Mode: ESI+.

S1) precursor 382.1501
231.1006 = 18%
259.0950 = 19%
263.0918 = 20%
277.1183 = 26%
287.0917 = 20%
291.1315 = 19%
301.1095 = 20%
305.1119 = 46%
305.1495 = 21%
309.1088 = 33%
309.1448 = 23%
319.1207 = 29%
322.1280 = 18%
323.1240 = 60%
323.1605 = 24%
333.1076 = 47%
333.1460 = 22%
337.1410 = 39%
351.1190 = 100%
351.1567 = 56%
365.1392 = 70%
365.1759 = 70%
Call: Precursor loses C2H4O2 to 322.1280. Elutes at 3.6 min.

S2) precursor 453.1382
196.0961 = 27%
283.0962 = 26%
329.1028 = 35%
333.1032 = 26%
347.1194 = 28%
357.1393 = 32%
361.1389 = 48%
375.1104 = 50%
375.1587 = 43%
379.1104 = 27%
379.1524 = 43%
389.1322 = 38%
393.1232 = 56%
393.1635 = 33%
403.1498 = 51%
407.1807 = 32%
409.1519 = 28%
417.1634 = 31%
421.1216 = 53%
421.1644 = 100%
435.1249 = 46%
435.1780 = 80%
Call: Unassigned. Elutes at 4.0 min.

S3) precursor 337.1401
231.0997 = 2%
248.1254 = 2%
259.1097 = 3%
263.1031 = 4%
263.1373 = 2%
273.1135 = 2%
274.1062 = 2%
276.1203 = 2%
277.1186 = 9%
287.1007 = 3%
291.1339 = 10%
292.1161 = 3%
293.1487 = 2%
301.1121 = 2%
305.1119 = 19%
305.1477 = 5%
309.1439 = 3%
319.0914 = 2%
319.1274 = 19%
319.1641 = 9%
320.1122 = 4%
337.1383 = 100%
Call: Tentative composition C16H21N2O6+. Elutes at 3.0 min.
Assigned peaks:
- 337.1383 precursor
- 320.1122 C16H18NO6+ (NH3 lost)
- 319.1274 C16H19N2O5+ (H2O lost)
- 309.1439 C15H21N2O5+ (CO lost)
- 305.1119 C15H17N2O5+ (CH4O lost)
- 293.1487 C15H21N2O4+ (CO2 lost)
- 292.1161 C15H18NO5+ (CH3NO lost)
- 287.1007 C15H15N2O4+ (CH6O2 lost)
- 274.1062 C15H16NO4+ (CH5NO2 lost)
- 263.1373 C14H19N2O3+ (C2H2O3 lost)
- 231.0997 C14H15O3+

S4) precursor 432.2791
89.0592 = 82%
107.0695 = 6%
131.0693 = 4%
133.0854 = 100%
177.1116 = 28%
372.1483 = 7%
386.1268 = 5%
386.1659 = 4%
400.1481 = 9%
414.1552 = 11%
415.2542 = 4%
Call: [M+NH4]+ of C18H38O10, probably Nonaethylene glycol, OCCOCCOCCOCCOCCOCCOCCOCCOCCO. Class: Organooxygen compounds. Elutes at 3.4 min.
Assigned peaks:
- 177.1116 C8H17O4+ from *CCOCCOCCOCCO
- 133.0854 C6H13O3+ from *CCOCCOCCO
- 131.0693 C6H11O3+
- 107.0695 C4H11O3+ from *OCCOCCO
- 89.0592 C4H9O2+ from *CCOCCO
Ranked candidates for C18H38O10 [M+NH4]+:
- Nonaethylene glycol, OCCOCCOCCOCCOCCOCCOCCOCCOCCO 0.86
- none of these 0.14

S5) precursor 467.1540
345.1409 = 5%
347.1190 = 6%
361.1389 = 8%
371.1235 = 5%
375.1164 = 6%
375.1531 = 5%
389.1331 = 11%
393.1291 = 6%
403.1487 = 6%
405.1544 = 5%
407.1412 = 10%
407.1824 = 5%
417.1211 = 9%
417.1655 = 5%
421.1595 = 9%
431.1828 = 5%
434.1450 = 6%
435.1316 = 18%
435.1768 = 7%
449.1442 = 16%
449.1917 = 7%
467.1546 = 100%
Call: Composition C22H27O11+; not identified further. A better scan would help confirm this. Elutes at 3.9 min.

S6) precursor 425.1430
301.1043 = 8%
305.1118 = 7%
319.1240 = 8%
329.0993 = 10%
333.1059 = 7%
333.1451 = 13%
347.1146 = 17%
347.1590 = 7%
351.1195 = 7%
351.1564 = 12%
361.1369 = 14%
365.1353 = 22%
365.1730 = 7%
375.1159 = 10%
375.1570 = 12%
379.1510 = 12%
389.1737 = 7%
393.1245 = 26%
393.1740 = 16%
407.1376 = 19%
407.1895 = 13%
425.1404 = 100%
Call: Tentative composition C20H25O10+. A better scan would help confirm this. Elutes at 4.0 min.

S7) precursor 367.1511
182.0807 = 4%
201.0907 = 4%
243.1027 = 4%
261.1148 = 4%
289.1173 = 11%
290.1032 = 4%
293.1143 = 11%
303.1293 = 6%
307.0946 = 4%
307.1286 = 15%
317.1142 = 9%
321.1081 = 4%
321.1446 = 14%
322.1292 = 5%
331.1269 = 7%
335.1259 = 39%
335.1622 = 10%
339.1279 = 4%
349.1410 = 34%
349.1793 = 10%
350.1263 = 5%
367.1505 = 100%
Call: Precursor loses H2O to 349.1410, CH3NO to 322.1292, CH2O2 to 321.1446, C2H4O2 to 307.1286. Elutes at 3.4 min.

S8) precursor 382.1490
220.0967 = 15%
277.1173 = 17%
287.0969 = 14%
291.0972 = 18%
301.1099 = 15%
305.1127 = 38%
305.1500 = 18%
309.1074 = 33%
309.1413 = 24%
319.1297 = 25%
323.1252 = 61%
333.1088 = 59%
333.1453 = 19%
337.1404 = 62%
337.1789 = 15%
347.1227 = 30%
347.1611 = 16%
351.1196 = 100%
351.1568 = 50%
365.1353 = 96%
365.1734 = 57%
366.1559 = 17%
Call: Reads as metal adduct ion. Elutes at 3.3 min.

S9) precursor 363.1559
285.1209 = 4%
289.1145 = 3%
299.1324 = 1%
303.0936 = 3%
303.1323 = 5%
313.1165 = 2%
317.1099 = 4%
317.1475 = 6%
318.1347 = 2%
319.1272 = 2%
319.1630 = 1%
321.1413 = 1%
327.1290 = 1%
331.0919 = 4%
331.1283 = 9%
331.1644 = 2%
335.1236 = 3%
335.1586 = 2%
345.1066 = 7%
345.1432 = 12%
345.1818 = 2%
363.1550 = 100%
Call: Precursor loses C2H4 to 335.1236, CH4O to 331.1283, CH3NO to 318.1347. Elutes at 2.8 min.

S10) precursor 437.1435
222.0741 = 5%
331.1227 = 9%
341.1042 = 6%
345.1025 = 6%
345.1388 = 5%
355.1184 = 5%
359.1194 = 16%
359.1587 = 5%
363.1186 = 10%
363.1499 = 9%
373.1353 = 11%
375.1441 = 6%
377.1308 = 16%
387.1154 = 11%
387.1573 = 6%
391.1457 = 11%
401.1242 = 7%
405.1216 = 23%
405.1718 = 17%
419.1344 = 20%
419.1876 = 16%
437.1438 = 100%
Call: Tentative composition C21H25O10+. A better scan would help confirm this. Elutes at 3.7 min.

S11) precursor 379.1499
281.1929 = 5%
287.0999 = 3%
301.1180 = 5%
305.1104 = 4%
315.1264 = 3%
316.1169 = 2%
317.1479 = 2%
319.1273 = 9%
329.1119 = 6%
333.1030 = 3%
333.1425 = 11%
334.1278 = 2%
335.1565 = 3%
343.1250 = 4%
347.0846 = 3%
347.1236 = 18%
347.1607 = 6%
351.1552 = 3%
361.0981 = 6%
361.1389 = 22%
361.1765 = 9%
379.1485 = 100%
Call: Tentative composition C21H24NaO5+. A better scan would help confirm this. Elutes at 3.1 min.

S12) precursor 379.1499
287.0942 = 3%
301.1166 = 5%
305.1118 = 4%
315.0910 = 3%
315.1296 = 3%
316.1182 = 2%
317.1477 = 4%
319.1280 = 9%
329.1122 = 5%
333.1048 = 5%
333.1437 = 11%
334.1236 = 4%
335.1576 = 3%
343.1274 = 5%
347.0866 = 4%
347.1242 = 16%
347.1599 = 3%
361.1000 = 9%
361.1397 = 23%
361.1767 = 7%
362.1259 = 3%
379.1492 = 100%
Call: Tentative composition C21H24NaO5+. A better scan would help confirm this. Elutes at 2.8 min.

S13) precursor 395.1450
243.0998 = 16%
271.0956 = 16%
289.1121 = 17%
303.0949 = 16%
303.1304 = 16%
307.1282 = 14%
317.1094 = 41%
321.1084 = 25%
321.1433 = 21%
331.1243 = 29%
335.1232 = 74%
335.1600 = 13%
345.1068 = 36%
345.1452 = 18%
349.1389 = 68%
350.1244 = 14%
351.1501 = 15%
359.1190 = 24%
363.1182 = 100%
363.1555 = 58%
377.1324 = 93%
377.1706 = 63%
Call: Precursor loses CH4O to 363.1182, CH2O2 to 349.1389, C2H4O2 to 335.1232, C2H2O3 to 321.1433. Elutes at 3.3 min.

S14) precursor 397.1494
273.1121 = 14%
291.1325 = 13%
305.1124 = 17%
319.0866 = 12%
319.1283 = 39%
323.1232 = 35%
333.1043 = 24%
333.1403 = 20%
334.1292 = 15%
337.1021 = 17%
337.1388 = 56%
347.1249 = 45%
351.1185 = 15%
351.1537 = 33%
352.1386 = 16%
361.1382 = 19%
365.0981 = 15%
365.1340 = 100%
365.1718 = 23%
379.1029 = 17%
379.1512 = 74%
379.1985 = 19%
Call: Reads as metal adduct ion. Elutes at 3.5 min.

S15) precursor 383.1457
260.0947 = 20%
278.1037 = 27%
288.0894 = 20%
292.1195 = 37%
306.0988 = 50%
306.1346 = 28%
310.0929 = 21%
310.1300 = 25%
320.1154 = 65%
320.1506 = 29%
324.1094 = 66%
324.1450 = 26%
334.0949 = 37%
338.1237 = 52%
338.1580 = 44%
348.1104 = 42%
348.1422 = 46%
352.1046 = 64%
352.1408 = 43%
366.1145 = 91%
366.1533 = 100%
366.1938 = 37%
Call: Precursor loses CH3NO to 338.1237. Elutes at 2.8 min.

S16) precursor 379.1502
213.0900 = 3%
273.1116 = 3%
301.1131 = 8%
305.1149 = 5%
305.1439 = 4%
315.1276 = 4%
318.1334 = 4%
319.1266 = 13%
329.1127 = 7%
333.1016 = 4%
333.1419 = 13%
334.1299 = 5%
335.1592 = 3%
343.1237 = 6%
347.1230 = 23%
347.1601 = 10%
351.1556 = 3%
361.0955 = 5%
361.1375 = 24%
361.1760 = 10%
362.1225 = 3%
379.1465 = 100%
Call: Precursor loses NH3 to 362.1225, CO to 351.1556, CH4O to 347.1230, CO2 to 335.1592. Elutes at 3.3 min.

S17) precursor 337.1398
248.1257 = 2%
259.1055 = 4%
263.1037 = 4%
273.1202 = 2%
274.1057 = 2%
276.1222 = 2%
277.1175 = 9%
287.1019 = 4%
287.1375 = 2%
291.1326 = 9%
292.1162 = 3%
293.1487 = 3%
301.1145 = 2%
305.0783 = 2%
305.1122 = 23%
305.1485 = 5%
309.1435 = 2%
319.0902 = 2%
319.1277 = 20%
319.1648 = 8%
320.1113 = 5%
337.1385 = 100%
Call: Tentative composition C16H21N2O6+. Elutes at 2.9 min.
Assigned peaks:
- 337.1385 precursor
- 320.1113 C16H18NO6+ (NH3 lost)
- 319.1277 C16H19N2O5+ (H2O lost)
- 309.1435 C15H21N2O5+ (CO lost)
- 305.1122 C15H17N2O5+ (CH4O lost)
- 293.1487 C15H21N2O4+ (CO2 lost)
- 292.1162 C15H18NO5+ (CH3NO lost)
- 291.1326 C15H19N2O4+ (CH2O2 lost)
- 287.1019 C15H15N2O4+ (CH6O2 lost)
- 277.1175 C14H17N2O4+ (C2H4O2 lost)
- 276.1222 C15H18NO4+ (CH3NO2 lost)
- 274.1057 C15H16NO4+ (CH5NO2 lost)

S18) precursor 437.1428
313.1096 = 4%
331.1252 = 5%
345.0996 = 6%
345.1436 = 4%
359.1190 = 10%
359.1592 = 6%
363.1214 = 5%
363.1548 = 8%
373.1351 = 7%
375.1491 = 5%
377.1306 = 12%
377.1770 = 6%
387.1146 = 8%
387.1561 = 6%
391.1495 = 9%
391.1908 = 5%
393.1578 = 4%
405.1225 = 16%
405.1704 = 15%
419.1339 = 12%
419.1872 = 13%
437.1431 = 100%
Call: Tentative composition C21H25O10+. A better scan would help confirm this. Elutes at 3.9 min.

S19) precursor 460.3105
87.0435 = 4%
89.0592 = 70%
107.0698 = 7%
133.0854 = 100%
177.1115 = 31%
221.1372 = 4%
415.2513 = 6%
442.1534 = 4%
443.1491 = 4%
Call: Tentatively PEG-10EO, CCOCCOCCOCCOCCOCCOCCOCCOCCOCCO (C20H42O10, [M+NH4]+). Class: Organooxygen compounds. Elutes at 3.4 min.
Assigned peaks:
- 415.2513 C18H39O10+ (C2H7N lost)
- 221.1372 C10H21O5+
- 177.1115 C8H17O4+
- 133.0854 C6H13O3+
- 107.0698 C4H11O3+
- 89.0592 C4H9O2+
- 87.0435 C4H7O2+
Ranked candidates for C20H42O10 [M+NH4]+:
- PEG-10EO, CCOCCOCCOCCOCCOCCOCCOCCOCCOCCO 0.53
- none of these 0.47

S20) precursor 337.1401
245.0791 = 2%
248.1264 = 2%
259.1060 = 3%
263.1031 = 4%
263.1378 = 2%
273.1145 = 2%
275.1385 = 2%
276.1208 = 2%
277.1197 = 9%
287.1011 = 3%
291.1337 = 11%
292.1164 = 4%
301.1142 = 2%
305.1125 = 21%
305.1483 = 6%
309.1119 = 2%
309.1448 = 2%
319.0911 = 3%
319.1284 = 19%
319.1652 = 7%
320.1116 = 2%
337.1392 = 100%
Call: Tentative composition C16H21N2O6+. Elutes at 3.1 min.
Assigned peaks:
- 337.1392 precursor
- 320.1116 C16H18NO6+ (NH3 lost)
- 319.1284 C16H19N2O5+ (H2O lost)
- 305.1125 C15H17N2O5+ (CH4O lost)
- 292.1164 C15H18NO5+ (CH3NO lost)
- 287.1011 C15H15N2O4+ (CH6O2 lost)
- 276.1208 C15H18NO4+ (CH3NO2 lost)
- 275.1385 C15H19N2O3+ (CH2O3 lost)
- 263.1378 C14H19N2O3+ (C2H2O3 lost)
- 259.1060 C14H15N2O3+ (C2H6O3 lost)
- 248.1264 C14H18NO3+ (C2H3NO3 lost)
- 245.0791 C14H13O4+ (C2H8N2O2 lost)

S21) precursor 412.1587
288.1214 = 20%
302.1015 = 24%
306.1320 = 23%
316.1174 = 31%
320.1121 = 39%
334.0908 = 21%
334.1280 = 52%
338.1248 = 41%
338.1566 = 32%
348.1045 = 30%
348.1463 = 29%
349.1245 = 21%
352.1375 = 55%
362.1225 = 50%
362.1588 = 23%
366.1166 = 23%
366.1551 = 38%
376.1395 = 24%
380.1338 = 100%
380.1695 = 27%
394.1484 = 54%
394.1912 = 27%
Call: Tentative composition C19H26NO9+. This ion alone may not settle the call. Elutes at 3.9 min.
Assigned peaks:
- 394.1484 C19H24NO8+ (H2O lost)
- 366.1166 C17H20NO8+ (C2H6O lost)
- 362.1225 C18H20NO7+ (CH6O2 lost)
- 352.1375 C17H22NO7+ (C2H4O2 lost)
- 334.1280 C17H20NO6+ (C2H6O3 lost)
- 334.0908 C16H16NO7+ (C3H10O2 lost)
- 320.1121 C16H18NO6+ (C3H8O3 lost)
- 316.1174 C17H18NO5+ (C2H8O4 lost)
- 306.1320 C16H20NO5+
- 302.1015 C16H16NO5+
- 288.1214 C16H18NO4+

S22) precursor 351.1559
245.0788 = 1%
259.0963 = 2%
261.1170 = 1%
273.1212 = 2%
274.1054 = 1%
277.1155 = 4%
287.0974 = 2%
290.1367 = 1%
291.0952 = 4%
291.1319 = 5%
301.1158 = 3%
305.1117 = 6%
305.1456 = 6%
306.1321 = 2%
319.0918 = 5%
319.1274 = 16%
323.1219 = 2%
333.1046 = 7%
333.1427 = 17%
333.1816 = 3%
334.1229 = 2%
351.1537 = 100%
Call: Composition C20H24NaO4+; not identified further. A better scan would help confirm this. Elutes at 3.0 min.

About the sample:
Source given for the study: environmental samples
Mass spectrometer: Q Exactive
Setting: Station M, Pacific, deep water (>500 m)
Material: deep seawater dissolved organic matter
Dataset: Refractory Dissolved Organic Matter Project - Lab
Tags: dissolved organic matter
Repository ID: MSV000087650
